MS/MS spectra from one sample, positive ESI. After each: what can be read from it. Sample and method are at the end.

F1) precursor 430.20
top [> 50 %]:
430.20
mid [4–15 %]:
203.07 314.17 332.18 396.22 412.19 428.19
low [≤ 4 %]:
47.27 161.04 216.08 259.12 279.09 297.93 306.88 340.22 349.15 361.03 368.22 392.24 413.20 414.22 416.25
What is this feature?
Best ion formula, uncertain: C22H33NNaO4S+. This ion alone may not settle the call. Estimated probability 0.85. tR 218 s.

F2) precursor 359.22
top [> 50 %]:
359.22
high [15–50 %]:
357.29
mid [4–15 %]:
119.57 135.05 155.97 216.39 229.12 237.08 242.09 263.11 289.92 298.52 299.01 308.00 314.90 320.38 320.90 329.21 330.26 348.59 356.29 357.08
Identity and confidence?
Composition C20H32NaO4+; not identified further. A better scan would help confirm this. tR 396 s.

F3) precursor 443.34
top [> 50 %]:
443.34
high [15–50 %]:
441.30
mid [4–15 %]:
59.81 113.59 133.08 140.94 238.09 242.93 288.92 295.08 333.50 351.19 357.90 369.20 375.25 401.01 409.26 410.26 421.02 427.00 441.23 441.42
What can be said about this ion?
Best ion formula, uncertain: C23H48NaO6+. This ion alone may not settle the call. tR 433 s.

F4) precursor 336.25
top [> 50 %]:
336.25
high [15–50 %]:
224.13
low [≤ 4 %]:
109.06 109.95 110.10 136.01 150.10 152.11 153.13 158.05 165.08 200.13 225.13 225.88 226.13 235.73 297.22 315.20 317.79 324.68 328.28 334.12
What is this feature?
Composition C20H34NO3+; not identified further. A better scan would help confirm this. Estimated probability 0.92. tR 481 s.

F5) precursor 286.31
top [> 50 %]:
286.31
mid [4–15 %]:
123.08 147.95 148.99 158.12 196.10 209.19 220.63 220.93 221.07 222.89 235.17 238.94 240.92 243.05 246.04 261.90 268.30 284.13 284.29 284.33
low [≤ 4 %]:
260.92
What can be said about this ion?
Best ion formula, uncertain: C18H40NO+. A better scan would help confirm this. tR 513 s.

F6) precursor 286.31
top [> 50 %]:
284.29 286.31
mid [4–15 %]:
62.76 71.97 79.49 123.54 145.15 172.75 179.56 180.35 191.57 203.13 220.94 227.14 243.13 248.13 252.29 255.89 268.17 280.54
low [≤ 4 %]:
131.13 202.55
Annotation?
Best ion formula, uncertain: C18H40NO+. A better scan would help confirm this. tR 546 s.

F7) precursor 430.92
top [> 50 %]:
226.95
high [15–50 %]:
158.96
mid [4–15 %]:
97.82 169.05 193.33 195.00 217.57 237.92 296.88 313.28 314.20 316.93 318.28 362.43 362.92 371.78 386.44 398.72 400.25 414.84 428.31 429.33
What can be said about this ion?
Likely inorganic or metal-containing ion. A better scan would help confirm this. Estimated probability 0.61. tR 568 s.

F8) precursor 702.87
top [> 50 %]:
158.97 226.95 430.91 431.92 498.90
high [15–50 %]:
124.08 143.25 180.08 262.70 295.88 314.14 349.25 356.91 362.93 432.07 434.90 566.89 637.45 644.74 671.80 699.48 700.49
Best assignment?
Reads as salt cluster ion (C10H6O16F6Na9+). A better scan would help confirm this. Estimated probability 0.89. tR 575 s.

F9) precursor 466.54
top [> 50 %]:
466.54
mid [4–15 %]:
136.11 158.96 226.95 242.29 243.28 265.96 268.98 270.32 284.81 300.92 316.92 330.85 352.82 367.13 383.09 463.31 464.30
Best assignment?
Best ion formula, uncertain: C32H68N+. A better scan would help confirm this. tR 607 s.

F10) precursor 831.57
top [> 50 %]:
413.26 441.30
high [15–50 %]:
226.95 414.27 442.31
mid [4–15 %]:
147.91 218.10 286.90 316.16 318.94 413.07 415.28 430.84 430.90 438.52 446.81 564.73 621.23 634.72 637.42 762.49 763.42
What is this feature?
Best ion formula, uncertain: C50H80NaO8+. A better scan would help confirm this. Estimated probability 0.84. tR 612 s.

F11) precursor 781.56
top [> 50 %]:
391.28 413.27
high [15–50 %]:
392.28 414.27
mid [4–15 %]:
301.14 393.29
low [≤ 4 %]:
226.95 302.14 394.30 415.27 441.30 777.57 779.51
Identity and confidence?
Best ion formula, uncertain: C48H77O8+. This ion alone may not settle the call. Estimated probability 0.60. tR 617 s.

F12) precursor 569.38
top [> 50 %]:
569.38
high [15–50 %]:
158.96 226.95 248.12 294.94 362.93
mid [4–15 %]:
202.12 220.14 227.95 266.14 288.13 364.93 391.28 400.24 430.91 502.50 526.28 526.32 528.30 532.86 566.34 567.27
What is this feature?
Composition C33H54NaO6+; not identified further. This ion alone may not settle the call. tR 625 s.

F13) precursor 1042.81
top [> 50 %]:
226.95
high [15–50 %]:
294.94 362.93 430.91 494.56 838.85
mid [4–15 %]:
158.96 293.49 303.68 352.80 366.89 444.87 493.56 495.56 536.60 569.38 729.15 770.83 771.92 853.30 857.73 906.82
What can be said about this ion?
Best ion formula, uncertain: C64H109NNaO8+. This ion alone may not settle the call. tR 636 s.

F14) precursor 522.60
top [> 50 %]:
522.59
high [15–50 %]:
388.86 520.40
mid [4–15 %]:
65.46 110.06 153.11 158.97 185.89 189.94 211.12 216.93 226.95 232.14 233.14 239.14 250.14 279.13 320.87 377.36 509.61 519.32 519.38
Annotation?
Best ion formula, uncertain: C36H76N+. A better scan would help confirm this. tR 644 s.

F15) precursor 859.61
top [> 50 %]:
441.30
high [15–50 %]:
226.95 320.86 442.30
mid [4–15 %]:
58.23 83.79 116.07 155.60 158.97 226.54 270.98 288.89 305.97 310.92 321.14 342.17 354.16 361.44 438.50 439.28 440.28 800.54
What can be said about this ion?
Composition C52H84NaO8+; not identified further. A better scan would help confirm this. Estimated probability 0.97. tR 645 s.

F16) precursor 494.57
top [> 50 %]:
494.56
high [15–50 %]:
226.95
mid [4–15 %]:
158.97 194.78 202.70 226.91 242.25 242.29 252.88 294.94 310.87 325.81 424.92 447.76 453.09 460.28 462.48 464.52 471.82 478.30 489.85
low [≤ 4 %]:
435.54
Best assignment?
Best ion formula, uncertain: C34H72N+. A better scan would help confirm this. tR 646 s.

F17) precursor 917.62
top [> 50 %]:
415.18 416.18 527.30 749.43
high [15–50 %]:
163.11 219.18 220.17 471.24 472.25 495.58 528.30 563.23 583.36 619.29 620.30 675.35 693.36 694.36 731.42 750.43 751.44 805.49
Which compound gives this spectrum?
Tentatively CC(C)(C)c1cc(CCC(=O)OCC(CO)(COC(=O)CCc2cc(C(C)(C)C)c(O)c(C(C)(C)C)c2)COC(=O)CCc2cc(C(C)(C)C)c(O)c(C(C)(C)C)c2)cc(C(C)(C)C)c1O (C56H84O10, [M+H]+). A better scan would help confirm this. Estimated probability 0.58. tR 650 s.
Chance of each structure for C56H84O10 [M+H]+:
  58% CC(C)(C)c1cc(CCC(=O)OCC(CO)(COC(=O)CCc2cc(C(C)(C)C)c(O)c(C(C)(C)C)c2)COC(=O)CCc2cc(C(C)(C)C)c(O)c(C(C)(C)C)c2)cc(C(C)(C)C)c1O
  42% not listed

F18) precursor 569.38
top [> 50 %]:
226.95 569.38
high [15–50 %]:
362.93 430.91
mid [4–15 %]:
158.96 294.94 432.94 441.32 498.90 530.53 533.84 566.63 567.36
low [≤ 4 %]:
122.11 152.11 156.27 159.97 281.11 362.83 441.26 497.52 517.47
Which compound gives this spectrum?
Composition C33H54NaO6+; not identified further. This ion alone may not settle the call. tR 658 s.

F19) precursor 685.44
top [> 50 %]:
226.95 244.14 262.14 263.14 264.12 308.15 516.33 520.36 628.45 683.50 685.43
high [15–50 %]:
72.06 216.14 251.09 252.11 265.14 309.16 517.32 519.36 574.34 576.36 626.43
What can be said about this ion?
Composition C42H63NaO4P+; not identified further. This ion alone may not settle the call. tR 662 s.

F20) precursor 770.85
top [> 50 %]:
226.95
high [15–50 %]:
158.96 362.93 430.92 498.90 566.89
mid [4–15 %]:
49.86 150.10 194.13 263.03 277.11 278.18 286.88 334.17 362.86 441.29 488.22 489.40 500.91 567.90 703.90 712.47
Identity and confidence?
Reads as salt cluster ion (C11H7O18F6Na10+). A better scan would help confirm this. Estimated probability 0.88. tR 663 s.

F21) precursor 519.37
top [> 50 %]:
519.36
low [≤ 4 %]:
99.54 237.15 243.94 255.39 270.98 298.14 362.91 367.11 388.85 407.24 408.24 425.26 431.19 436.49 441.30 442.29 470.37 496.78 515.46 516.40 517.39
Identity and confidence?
Best ion formula, uncertain: C29H52NaO6+. A better scan would help confirm this. tR 666 s.

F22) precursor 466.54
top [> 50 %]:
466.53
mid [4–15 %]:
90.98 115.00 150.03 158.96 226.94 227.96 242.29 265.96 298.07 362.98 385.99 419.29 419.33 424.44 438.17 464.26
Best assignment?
Best ion formula, uncertain: C32H68N+. A better scan would help confirm this. tR 670 s.

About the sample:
Source: Cyanobacteria
Mass spectrometer: maXis
Preparation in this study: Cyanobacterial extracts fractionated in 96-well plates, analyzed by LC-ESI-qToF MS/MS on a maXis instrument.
Method: LC-ESI-qToF MS/MS, maXis
Dataset: Cyanobacteria
